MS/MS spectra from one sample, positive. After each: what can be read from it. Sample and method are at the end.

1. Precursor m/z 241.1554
223.1436 (Intensität 17) = C12H19N2O2+ (H2O lost)
209.1279 (Intensität 8) = C11H17N2O2+ (CH4O lost)
199.1437 (Intensität 100) = C10H19N2O2+ (C2H2O lost)
182.1172 (Intensität 17)
181.1333 (Intensität 47) = C10H17N2O+ (C2H4O2 lost)
164.1067 (Intensität 11) = C10H14NO+ (C2H7NO2 lost)
142.0862 (Intensität 5) = C7H12NO2+ (C5H9NO lost)
140.1067 (Intensität 32)
139.1228 (Intensität 5) = C8H15N2+
130.0860 (Intensität 7) = C6H12NO2+
123.0801 (Intensität 5) = C8H11O+
122.0961 (Intensität 30) = C8H12N+
112.0753 (Intensität 24) = C6H10NO+
111.0914 (Intensität 4)
Interpretation: C12H21N2O3+; most likely C12H20N2O3 as [M+H]+. No structure assigned. Observed at 652 s.

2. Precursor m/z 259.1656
241.1545 (Intensität 100) = C12H21N2O3+ (H2O lost)
241.1326 (Intensität 4)
241.0983 (Intensität 9)
235.9525 (Intensität 12)
225.1612 (Intensität 9)
224.1295 (Intensität 4)
217.9395 (Intensität 38)
217.1540 (Intensität 4) = C10H21N2O3+ (C2H2O lost)
208.9075 (Intensität 3)
199.1439 (Intensität 42) = C10H19N2O2+ (C2H4O2 lost)
182.1180 (Intensität 15)
165.0233 (Intensität 19)
147.9400 (Intensität 4)
145.0174 (Intensität 6)
140.1069 (Intensität 23)
139.1230 (Intensität 7) = C8H15N2+
130.0870 (Intensität 5) = C6H12NO2+
112.0754 (Intensität 3)
Interpretation: C12H23N2O4+; most likely C12H22N2O4 as [M+H]+. No structure assigned. Observed at 708 s.

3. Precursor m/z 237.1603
237.1601 (Intensität 20) = precursor
220.1698 (Intensität 4)
220.1335 (Intensität 18) = C13H18NO2+ (NH3 lost)
219.1866 (Intensität 6)
214.0800 (Intensität 4)
194.1178 (Intensität 6) = C11H16NO2+ (C2H5N lost)
180.1384 (Intensität 54) = C11H18NO+ (C2H3NO lost)
178.1592 (Intensität 100) = C12H20N+ (CHNO2 lost)
161.1327 (Intensität 53) = C12H17+ (CH4N2O2 lost)
156.1386 (Intensität 5) = C9H18NO+ (C4H3NO lost)
140.1070 (Intensität 24)
138.1280 (Intensität 11) = C9H16N+ (C4H5NO2 lost)
137.1075 (Intensität 54) = C8H13N2+
121.1015 (Intensität 5) = C9H13+
119.0856 (Intensität 12) = C9H11+
Interpretation: Tentative composition C13H21N2O2+. Observed at 722 s.

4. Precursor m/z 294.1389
276.1277 (Intensität 30) = C13H18N5S+ (H2O lost)
210.0808 (Intensität 100) = C8H12N5S+ (C5H8O lost)
203.1292 (Intensität 11) = C11H15N4+ (C2H5NOS lost)
Interpretation: C13H20N5OS+; most likely C13H19N5OS as [M+H]+. No structure assigned. Observed at 754 s.

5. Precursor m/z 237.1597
237.1602 (Intensität 33) = precursor
219.1866 (Intensität 8)
214.0805 (Intensität 3)
180.1385 (Intensität 48) = C11H18NO+ (C2H3NO lost)
178.1593 (Intensität 100) = C12H20N+ (CHNO2 lost)
161.1327 (Intensität 62) = C12H17+ (CH4N2O2 lost)
156.1387 (Intensität 5) = C9H18NO+ (C4H3NO lost)
140.1072 (Intensität 20)
138.1281 (Intensität 11) = C9H16N+ (C4H5NO2 lost)
123.0918 (Intensität 44) = C7H11N2+
121.1016 (Intensität 5) = C9H13+
119.0856 (Intensität 10) = C9H11+
Interpretation: Tentative composition C13H21N2O2+. Observed at 779 s.

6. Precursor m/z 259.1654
241.1992 (Intensität 5)
241.1543 (Intensität 100) = C12H21N2O3+ (H2O lost)
241.1339 (Intensität 7)
241.0988 (Intensität 4)
235.9507 (Intensität 14)
227.1180 (Intensität 16)
225.1602 (Intensität 10)
217.9399 (Intensität 38)
213.1599 (Intensität 5) = C11H21N2O2+ (CH2O2 lost)
203.0816 (Intensität 6)
199.1439 (Intensität 48) = C10H19N2O2+ (C2H4O2 lost)
182.1175 (Intensität 22)
175.1130 (Intensität 4)
165.0235 (Intensität 17)
164.1069 (Intensität 4)
140.1068 (Intensität 23)
132.1016 (Intensität 5) = C6H14NO2+
Interpretation: C12H23N2O4+; most likely C12H22N2O4 as [M+H]+. No structure assigned. Observed at 789 s.

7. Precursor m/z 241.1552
223.1439 (Intensität 15) = C12H19N2O2+ (H2O lost)
223.0868 (Intensität 6)
199.1440 (Intensität 100) = C10H19N2O2+ (C2H2O lost)
182.1176 (Intensität 17)
181.1335 (Intensität 46) = C10H17N2O+ (C2H4O2 lost)
164.1071 (Intensität 11) = C10H14NO+ (C2H7NO2 lost)
142.0861 (Intensität 4) = C7H12NO2+ (C5H9NO lost)
140.1070 (Intensität 33)
139.1227 (Intensität 5) = C8H15N2+
130.0862 (Intensität 6) = C6H12NO2+
123.0803 (Intensität 4) = C8H11O+
122.0962 (Intensität 28) = C8H12N+
112.0755 (Intensität 20) = C6H10NO+
111.0915 (Intensität 3)
Interpretation: C12H21N2O3+; most likely C12H20N2O3 as [M+H]+. No structure assigned. Observed at 791 s.

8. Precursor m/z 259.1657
242.1393 (Intensität 3)
242.1186 (Intensität 4)
241.1987 (Intensität 10)
241.1550 (Intensität 100) = C12H21N2O3+ (H2O lost)
235.9502 (Intensität 12)
225.1602 (Intensität 8)
217.9406 (Intensität 35)
217.1568 (Intensität 5)
199.1443 (Intensität 51) = C10H19N2O2+ (C2H4O2 lost)
182.1177 (Intensität 16)
165.0237 (Intensität 11)
164.1069 (Intensität 4)
140.1072 (Intensität 23)
139.1238 (Intensität 4) = C8H15N2+
130.0863 (Intensität 7) = C6H12NO2+
122.0962 (Intensität 3)
Interpretation: C12H23N2O4+; most likely C12H22N2O4 as [M+H]+. No structure assigned. Observed at 890 s.

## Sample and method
Sample origin: Actinomycetes
Extract: dichloromethane/methanol
Project: T ISH SEVEN STRAIN MODELLING
